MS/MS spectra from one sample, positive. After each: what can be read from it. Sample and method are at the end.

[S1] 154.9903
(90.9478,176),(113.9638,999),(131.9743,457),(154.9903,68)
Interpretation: Probably not a sample metabolite as such: iron adduct ion, FeC4H7N2O+. Retention 282 s.

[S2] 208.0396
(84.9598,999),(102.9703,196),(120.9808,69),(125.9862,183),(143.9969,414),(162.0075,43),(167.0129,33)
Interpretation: Probably not a sample metabolite as such: calcium adduct ion, CaC7H10N3O2+. Retention 272 s.

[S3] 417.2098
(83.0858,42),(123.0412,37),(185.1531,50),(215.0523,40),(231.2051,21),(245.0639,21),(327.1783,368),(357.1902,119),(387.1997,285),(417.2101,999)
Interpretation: C18H34NaO9+; most likely C18H34O9 as [M+Na]+. No structure assigned. This ion alone may not settle the call. Retention 361 s.
Assigned peaks: 83.0858 = C6H11+ | 123.0412 = C5H8NaO2+ | 185.1531 = C11H21O2+ | 215.0523 = C7H12NaO6+ | 245.0639 = C8H14NaO7+ | 327.1783 = C15H28NaO6+ (C3H6O3 lost) | 357.1902 = C18H29O7+ (H5NaO2 lost) | 387.1997 = C17H32NaO8+ (CH2O lost) | 417.2101 = C18H34NaO9+ precursor

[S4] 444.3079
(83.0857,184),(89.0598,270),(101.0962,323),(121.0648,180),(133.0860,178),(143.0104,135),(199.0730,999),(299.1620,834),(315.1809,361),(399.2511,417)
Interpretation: Tentative composition C20H47NO7P+. This scan alone may not settle the call. Retention 364 s.
Assigned peaks: 83.0857 = C6H11+ | 89.0598 = C4H9O2+ | 101.0962 = C6H13O+ | 121.0648 = C8H9O+ | 133.0860 = C6H13O3+ | 143.0104 = C2H8O5P+ | 199.0730 = C6H16O5P+ | 299.1620 = C12H28O6P+ | 399.2511 = C18H40O7P+ (C2H7N lost)

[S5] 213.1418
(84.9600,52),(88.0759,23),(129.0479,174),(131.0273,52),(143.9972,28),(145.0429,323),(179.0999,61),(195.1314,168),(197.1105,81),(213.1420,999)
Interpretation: Neutral losses: H2O to 195.1314. Retention 251 s.

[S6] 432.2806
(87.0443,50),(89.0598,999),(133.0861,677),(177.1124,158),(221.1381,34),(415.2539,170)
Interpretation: Likely Nonaethylene glycol, OCCOCCOCCOCCOCCOCCOCCOCCOCCO (C18H38O10, [M+NH4]+). Class: Organooxygen compounds. Retention 180 s.
Assigned peaks: 87.0443 = C4H7O2+ | 89.0598 = C4H9O2+ (*CCOCCO) | 133.0861 = C6H13O3+ (*CCOCCOCCO) | 177.1124 = C8H17O4+ (*CCOCCOCCOCCO) | 415.2539 = C18H39O10+ (NH3 lost)
Chance of each structure for C18H38O10 [M+NH4]+: 0.88 Nonaethylene glycol, OCCOCCOCCOCCOCCOCCOCCOCCOCCO | 0.12 none of these

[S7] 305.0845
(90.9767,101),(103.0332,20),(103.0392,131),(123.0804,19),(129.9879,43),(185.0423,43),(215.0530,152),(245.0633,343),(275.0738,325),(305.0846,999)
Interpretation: Tentative composition C10H18NaO9+. Retention 361 s.
Assigned peaks: 103.0392 = C4H7O3+ | 123.0804 = C8H11O+ | 185.0423 = C6H10NaO5+ | 215.0530 = C7H12NaO6+ (C3H6O3 lost) | 245.0633 = C8H14NaO7+ (C2H4O2 lost) | 275.0738 = C9H16NaO8+ (CH2O lost) | 305.0846 = C10H18NaO9+ precursor

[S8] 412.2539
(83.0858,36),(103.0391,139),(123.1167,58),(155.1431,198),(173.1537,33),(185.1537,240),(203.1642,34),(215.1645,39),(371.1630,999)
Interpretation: C18H38NO9+; most likely C18H34O9 as [M+NH4]+. No structure assigned. Much of the strong signal is not assigned to this ion. Retention 361 s.

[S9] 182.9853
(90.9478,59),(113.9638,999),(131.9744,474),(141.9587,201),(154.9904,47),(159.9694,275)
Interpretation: Likely inorganic or metal-containing ion. Retention 246 s.

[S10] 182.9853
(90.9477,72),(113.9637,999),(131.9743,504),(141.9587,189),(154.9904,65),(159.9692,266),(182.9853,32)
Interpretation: Likely inorganic or metal-containing ion. Retention 276 s.

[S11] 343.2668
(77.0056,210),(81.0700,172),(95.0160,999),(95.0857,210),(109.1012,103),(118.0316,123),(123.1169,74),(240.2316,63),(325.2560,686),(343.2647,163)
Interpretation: C20H39O2S+; most likely C20H38O2S as [M+H]+. No structure assigned. Retention 344 s.
Assigned peaks: 77.0056 = C2H5OS+ | 81.0700 = C6H9+ | 95.0160 = C2H7O2S+ | 95.0857 = C7H11+ | 109.1012 = C8H13+ | 123.1169 = C9H15+ | 325.2560 = C20H37OS+ (H2O lost) | 343.2647 = C20H39O2S+ precursor
Chance of each structure for C20H38O2S [M+H]+: 0.18 CCCCCC=CCC=CCCCCCCCCS(=O)CCO (in silico) | 0.82 none of these

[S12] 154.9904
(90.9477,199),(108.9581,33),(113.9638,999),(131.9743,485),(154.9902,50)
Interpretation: Probably not a sample metabolite as such: iron adduct ion, FeC4H7N2O+. Retention 190 s.

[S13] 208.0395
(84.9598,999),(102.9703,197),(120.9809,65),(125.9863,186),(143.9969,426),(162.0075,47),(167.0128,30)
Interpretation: Probably not a sample metabolite as such: calcium adduct ion, CaC7H10N3O2+. Retention 237 s.

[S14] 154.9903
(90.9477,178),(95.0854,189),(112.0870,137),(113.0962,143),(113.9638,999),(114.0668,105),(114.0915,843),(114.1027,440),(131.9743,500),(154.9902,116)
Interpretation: Probably not a sample metabolite as such: iron adduct ion, FeC4H7N2O+. This scan alone may not settle the call. Retention 358 s.

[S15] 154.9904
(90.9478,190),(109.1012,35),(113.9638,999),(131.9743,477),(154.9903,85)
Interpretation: Probably not a sample metabolite as such: iron adduct ion, FeC4H7N2O+. Retention 307 s.

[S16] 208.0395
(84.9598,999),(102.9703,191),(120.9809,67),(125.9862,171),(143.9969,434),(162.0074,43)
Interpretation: Probably not a sample metabolite as such: calcium adduct ion, CaC7H10N3O2+. Retention 186 s.

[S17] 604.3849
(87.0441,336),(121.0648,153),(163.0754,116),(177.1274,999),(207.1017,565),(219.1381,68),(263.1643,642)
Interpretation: Likely Cc1cc(CCC(=O)OCCOCCOCCOC(=O)CCc2cc(C)c(O)c(C(C)(C)C)c2)cc(C(C)(C)C)c1O (C34H50O8, [M+NH4]+). Class: Benzene and substituted derivatives. Retention 365 s.
Assigned peaks: 87.0441 = C4H7O2+ | 121.0648 = C8H9O+ | 163.0754 = C10H11O2+ | 177.1274 = C12H17O+ (*Cc1cc(C)c(O)c(C(C)(C)C)c1) | 207.1017 = C12H15O3+ | 219.1381 = C14H19O2+ (*C(=O)CCc1cc(C)c(O)c(C(C)(C)C)c1) | 263.1643 = C16H23O3+ (*CCOC(=O)CCc1cc(C)c(O)c(C(C)(C)C)c1)
Chance of each structure for C34H50O8 [M+NH4]+: 0.85 Cc1cc(CCC(=O)OCCOCCOCCOC(=O)CCc2cc(C)c(O)c(C(C)(C)C)c2)cc(C(C)(C)C)c1O | 0.15 none of these

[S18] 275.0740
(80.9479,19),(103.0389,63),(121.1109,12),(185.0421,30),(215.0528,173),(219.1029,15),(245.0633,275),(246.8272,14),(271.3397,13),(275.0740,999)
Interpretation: Tentative composition C9H16NaO8+. Retention 357 s.
Assigned peaks: 103.0389 = C4H7O3+ | 185.0421 = C6H10NaO5+ (C3H6O3 lost) | 215.0528 = C7H12NaO6+ (C2H4O2 lost) | 245.0633 = C8H14NaO7+ (CH2O lost) | 275.0740 = C9H16NaO8+ precursor
Chance of each structure for C9H16O8 [M+Na]+: 0.28 acetyloxymethoxymethoxymethoxymethoxymethyl acetate, CC(=O)OCOCOCOCOCOC(C)=O | 0.72 none of these

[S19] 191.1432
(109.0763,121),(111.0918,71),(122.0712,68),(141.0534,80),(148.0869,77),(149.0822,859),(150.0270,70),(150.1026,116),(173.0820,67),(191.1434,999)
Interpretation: Tentative composition C13H19O+. This spectrum alone may not be enough to confirm it. Retention 367 s.

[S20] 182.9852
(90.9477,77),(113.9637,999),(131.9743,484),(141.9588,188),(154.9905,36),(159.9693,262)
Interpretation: Likely inorganic or metal-containing ion. Retention 205 s.

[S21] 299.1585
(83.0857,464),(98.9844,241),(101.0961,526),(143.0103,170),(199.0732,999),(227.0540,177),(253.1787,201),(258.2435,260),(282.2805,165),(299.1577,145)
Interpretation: Unassigned. Retention 362 s.

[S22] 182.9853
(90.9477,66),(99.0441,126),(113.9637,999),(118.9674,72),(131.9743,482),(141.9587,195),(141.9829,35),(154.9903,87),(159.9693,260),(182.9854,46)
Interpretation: Likely inorganic or metal-containing ion. Retention 339 s.

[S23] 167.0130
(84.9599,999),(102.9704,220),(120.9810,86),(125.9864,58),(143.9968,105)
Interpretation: Likely inorganic or metal-containing ion. Retention 338 s.

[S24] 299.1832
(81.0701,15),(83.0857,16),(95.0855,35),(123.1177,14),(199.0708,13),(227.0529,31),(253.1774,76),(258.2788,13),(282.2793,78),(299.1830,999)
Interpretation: Ion formula C14H28NaO5+; adduct and structure open. This ion alone may not settle the call. Retention 354 s.

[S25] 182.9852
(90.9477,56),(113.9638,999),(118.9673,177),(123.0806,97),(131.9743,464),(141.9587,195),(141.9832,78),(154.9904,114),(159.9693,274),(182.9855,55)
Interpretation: Likely inorganic or metal-containing ion. This scan alone may not settle the call. Retention 366 s.

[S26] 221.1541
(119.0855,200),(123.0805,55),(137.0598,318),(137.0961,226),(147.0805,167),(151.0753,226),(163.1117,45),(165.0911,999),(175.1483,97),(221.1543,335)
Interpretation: [M+H]+ of C14H20O2; best candidate, uncertain: 2,6-Di-tert-butyl-1,4-benzoquinone, CC(C)(C)C1=CC(=O)C=C(C(C)(C)C)C1=O. Retention 357 s.
Assigned peaks: 119.0855 = C9H11+ | 123.0805 = C8H11O+ (C6H10O lost) | 137.0598 = C8H9O2+ (C6H12 lost) | 137.0961 = C9H13O+ (C5H8O lost) | 147.0805 = C10H11O+ (C4H10O lost) | 151.0753 = C9H11O2+ (C5H10 lost) | 163.1117 = C11H15O+ (C3H6O lost) | 165.0911 = C10H13O2+ (C4H8 lost) | 175.1483 = C13H19+ (CH2O2 lost) | 221.1543 = C14H21O2+ precursor
Chance of each structure for C14H20O2 [M+H]+: 0.63 2,6-Di-tert-butyl-1,4-benzoquinone, CC(C)(C)C1=CC(=O)C=C(C(C)(C)C)C1=O | 0.07 CC(C)(C)C1=CC(=O)C(C(C)(C)C)=CC1=O | 0.06 2,2,5,7,8-Pentamethyl-6-chromanol, Cc1c(C)c2c(c(C)c1O)CCC(C)(C)O2 | 0.04 2,6-di(butan-2-yl)cyclohexa-2,5-diene-1,4-dione, CCC(C)C1=CC(=O)C=C(C(C)CC)C1=O | 0.20 none of these

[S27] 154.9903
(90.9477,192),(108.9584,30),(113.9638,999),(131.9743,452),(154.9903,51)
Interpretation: Likely inorganic or metal-containing ion. Retention 221 s.

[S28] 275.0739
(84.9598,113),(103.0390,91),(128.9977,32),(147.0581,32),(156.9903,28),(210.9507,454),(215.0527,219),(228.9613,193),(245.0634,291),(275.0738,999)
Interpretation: Tentative composition C9H16NaO8+. Retention 243 s.

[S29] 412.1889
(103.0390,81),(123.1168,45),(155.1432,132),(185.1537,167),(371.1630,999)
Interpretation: Formula candidates: C20H31NO6P+ (100% of fragment height). Retention 364 s.

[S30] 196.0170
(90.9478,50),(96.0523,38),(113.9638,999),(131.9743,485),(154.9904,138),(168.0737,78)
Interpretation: Likely inorganic or metal-containing ion. Retention 351 s.

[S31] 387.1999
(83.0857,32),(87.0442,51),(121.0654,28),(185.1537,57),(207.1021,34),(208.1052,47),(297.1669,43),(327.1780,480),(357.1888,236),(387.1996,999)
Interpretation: Tentative composition C17H32NaO8+. Retention 360 s.
Assigned peaks: 83.0857 = C6H11+ | 87.0442 = C4H7O2+ | 121.0654 = C8H9O+ | 185.1537 = C11H21O2+ | 207.1021 = C12H15O3+ | 297.1669 = C14H26NaO5+ (C3H6O3 lost) | 327.1780 = C15H28NaO6+ (C2H4O2 lost) | 357.1888 = C16H30NaO7+ (CH2O lost) | 387.1996 = C17H32NaO8+ precursor

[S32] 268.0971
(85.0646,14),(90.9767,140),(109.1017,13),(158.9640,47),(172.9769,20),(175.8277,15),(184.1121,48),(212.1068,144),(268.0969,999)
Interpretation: Tentative composition C16H14NO3+. Retention 343 s.

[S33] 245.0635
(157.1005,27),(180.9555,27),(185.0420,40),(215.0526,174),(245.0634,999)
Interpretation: Tentative composition C8H14NaO7+. This scan alone may not settle the call. Retention 352 s.
Assigned peaks: 185.0420 = C6H10NaO5+ (C2H4O2 lost) | 215.0526 = C7H12NaO6+ (CH2O lost) | 245.0634 = C8H14NaO7+ precursor

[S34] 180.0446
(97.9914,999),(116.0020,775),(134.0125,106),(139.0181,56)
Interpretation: Probably not a sample metabolite as such: calcium adduct ion, CaC6H10N3O+. Retention 235 s.

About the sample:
Mass spectrometer: Q Exactive
Run type: blank
Title: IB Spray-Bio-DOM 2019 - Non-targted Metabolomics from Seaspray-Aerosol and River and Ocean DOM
